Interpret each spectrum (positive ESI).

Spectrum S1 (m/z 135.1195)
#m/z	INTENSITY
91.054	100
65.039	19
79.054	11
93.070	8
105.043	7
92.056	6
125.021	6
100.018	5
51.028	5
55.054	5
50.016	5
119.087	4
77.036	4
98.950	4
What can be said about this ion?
No annotation. tR 120 s.

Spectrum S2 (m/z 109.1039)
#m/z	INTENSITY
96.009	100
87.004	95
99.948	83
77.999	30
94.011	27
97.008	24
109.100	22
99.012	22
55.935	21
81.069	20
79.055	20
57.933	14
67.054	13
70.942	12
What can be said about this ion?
Unassigned. tR 123 s.

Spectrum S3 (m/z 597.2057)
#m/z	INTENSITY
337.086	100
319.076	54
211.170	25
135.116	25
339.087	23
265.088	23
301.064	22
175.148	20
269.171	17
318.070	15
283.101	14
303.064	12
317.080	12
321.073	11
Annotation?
No annotation. tR 128 s.

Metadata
Sample origin: Stachybotrys
MS platform: Xevo G2 Q-Tof
Project: Stachybotrys at
